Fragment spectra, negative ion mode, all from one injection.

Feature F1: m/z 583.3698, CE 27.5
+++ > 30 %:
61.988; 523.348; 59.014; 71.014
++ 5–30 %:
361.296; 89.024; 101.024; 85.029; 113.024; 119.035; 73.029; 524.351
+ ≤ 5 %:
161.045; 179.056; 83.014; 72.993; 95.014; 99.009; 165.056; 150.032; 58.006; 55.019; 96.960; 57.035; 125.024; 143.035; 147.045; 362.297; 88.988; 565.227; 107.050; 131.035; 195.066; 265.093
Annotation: Small ions: 113.024 C5H5O3-, 101.024 C4H5O3-, 89.024 C3H5O3-, 85.029 C4H5O2-, 73.029 C3H5O2-, 71.014 C3H3O2-, 59.014 C2H3O2-. Possible markers: 89.024 (lactate).

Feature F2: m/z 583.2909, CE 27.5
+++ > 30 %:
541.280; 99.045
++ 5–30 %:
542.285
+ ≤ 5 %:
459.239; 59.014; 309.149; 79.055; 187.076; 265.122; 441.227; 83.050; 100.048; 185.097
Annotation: Tentative composition C33H43O9-. Estimated probability 0.81.
Annotated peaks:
  99.045 = C5H7O2-
  541.280 = C31H41O8- (loss of C2H2O)

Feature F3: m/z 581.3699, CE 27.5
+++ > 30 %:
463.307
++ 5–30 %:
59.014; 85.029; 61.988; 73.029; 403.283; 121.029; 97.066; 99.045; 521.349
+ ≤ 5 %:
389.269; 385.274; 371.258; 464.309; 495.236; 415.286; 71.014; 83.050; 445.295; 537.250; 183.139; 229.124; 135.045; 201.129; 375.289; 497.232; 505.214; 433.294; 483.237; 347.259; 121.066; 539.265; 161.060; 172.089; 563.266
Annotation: Tentative composition C32H53O9-. Estimated probability 0.62.
Annotated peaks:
  59.014 = C2H3O2-
  73.029 = C3H5O2-
  85.029 = C4H5O2-
  97.066 = C6H9O-
  99.045 = C5H7O2-
  121.029 = C7H5O2-
  463.307 = C27H43O6- (loss of C5H10O3)
  521.349 = C30H49O7- (loss of C2H4O2)

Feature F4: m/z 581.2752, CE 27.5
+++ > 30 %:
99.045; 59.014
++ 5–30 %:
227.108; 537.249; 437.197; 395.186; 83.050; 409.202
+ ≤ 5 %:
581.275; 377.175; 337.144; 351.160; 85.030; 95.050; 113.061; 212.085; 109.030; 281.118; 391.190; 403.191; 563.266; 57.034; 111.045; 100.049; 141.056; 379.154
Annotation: Likely formula C33H42O9 ([M-H]-, ion C33H41O9-). Estimated probability 0.83.
Annotated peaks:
  59.014 = C2H3O2-
  83.050 = C5H7O-
  99.045 = C5H7O2-
  227.108 = C15H15O2-
  437.197 = C26H29O6- (loss of C7H12O3)
  537.249 = C31H37O8- (loss of C2H4O)
  581.275 = C33H41O9- precursor

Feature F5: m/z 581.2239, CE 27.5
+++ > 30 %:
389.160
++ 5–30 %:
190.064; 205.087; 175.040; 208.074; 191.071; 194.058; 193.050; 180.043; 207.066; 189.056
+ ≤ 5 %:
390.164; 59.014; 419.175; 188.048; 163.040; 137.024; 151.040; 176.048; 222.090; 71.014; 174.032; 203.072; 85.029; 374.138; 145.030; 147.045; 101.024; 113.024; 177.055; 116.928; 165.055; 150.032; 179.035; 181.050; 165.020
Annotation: Tentatively Tortoside B (Manglieside E), COc1cc(C2OCC(Cc3cc(OC)c(OC4OC(CO)C(O)C(O)C4O)c(OC)c3)C2CO)cc(OC)c1O or a related isomer (C28H38O13, [M-H]-). Estimated probability 0.51.
Annotated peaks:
  59.014 = C2H3O2-
  175.040 = C10H7O3-
  189.056 = C11H9O3-
  190.064 = C11H10O3-•
  191.071 = C11H11O3-
  193.050 = C10H9O4-
  205.087 = C12H13O3-
  207.066 = C11H11O4-
  208.074 = C11H12O4-•
  389.160 = C21H25O7- (loss of C7H12O6)

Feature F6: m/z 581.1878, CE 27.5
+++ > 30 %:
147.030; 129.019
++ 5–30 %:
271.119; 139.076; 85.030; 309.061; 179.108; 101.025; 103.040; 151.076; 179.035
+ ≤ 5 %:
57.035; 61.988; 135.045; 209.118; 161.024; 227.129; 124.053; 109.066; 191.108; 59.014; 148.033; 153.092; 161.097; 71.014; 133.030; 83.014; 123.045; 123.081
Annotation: Likely formula C27H34O14 ([M-H]-, ion C27H33O14-). Estimated probability 0.84.
Annotated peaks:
  57.035 = C3H5O-
  85.030 = C4H5O2-
  101.025 = C4H5O3-
  103.040 = C4H7O3-
  129.019 = C5H5O4-
  139.076 = C8H11O2-
  147.030 = C5H7O5-
  151.076 = C9H11O2-
  179.035 = C9H7O4-
  179.108 = C11H15O2-
  271.119 = C13H19O6-

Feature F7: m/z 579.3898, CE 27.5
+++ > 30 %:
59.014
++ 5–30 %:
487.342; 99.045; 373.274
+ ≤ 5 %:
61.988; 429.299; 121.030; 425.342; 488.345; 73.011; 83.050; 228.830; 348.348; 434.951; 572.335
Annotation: Formula candidates: C27H56N4O7P- (81% of fragment height). Small ions: 99.045 C5H7O2-, 59.014 C2H3O2-.

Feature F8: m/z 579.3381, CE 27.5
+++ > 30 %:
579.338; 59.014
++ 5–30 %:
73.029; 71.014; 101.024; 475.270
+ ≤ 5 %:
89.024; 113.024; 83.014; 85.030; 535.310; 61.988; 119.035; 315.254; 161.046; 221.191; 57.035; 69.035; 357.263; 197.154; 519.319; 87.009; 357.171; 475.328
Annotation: Small ions: 113.024 C5H5O3-, 101.024 C4H5O3-, 89.024 C3H5O3-, 73.029 C3H5O2-, 71.014 C3H3O2-, 59.014 C2H3O2-.

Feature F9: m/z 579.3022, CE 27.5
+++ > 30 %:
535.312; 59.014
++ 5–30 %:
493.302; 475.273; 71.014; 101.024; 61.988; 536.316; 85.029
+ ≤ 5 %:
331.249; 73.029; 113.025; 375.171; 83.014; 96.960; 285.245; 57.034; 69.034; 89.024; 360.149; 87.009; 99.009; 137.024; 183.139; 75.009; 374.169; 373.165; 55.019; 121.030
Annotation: Likely formula C27H48O13 ([M-H]-, ion C27H47O13-).

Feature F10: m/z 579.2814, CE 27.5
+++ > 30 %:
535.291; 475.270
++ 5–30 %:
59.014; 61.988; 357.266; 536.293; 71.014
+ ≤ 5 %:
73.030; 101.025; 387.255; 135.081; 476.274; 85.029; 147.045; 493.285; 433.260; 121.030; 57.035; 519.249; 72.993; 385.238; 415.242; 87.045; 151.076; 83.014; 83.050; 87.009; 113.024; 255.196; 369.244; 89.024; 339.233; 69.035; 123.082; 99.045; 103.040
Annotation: Tentative composition C30H43O11-. Estimated probability 0.82.
Annotated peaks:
  59.014 = C2H3O2-
  71.014 = C3H3O2-
  73.030 = C3H5O2-
  357.266 = C20H37O5-
  535.291 = C29H43O9- (loss of CO2)

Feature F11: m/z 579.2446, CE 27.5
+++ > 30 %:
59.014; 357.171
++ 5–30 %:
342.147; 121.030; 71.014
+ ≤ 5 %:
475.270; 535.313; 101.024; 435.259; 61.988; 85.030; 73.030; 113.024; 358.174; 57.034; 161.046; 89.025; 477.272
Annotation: Likely formula C27H36O10 ([M+CH3COO]-, ion C29H39O12-). Estimated probability 0.78.
Annotated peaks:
  59.014 = C2H3O2-
  71.014 = C3H3O2-
  121.030 = C7H5O2-
Ranked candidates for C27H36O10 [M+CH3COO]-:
  COc1ccc(CC2COCC2Cc2ccc(OC3OC(CO)C(O)C(O)C3O)c(OC)c2)cc1OC (in silico) (0.14)
  other (0.86)

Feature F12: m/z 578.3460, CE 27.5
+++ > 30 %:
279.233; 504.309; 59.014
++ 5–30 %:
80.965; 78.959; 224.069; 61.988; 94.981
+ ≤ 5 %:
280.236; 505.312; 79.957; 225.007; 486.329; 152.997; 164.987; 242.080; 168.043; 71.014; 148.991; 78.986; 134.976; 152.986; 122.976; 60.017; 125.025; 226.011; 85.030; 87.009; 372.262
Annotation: Tentative composition C28H53NO9P-. Class: Glycerophospholipids. Estimated probability 0.90.
Annotated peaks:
  59.014 = C2H3O2-
  78.959 = O3P-
  224.069 = C7H15NO5P-
  504.309 = C25H47NO7P- (loss of C3H6O2)

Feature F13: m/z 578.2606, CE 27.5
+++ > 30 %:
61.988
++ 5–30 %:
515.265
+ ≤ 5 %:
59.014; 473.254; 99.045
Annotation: Tentative composition C29H40NO11-. Estimated probability 0.51.

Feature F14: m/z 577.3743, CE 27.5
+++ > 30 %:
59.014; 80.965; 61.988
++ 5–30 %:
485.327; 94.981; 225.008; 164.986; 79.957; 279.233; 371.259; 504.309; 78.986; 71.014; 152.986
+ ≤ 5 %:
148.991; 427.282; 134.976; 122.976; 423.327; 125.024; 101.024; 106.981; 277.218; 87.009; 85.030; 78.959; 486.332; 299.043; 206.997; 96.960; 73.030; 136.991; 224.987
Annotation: Tentative composition C33H53O8-. Estimated probability 0.65.
Annotated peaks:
  59.014 = C2H3O2-
  71.014 = C3H3O2-
  485.327 = C30H45O5- (loss of C3H8O3)

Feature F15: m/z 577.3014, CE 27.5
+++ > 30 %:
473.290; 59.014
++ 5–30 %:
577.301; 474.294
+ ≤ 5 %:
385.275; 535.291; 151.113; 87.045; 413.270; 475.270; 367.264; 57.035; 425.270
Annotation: Tentative composition C31H45O10-.

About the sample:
Species named by the depositors: Melia azedarach
Mass spectrometer: Q Exactive
Project: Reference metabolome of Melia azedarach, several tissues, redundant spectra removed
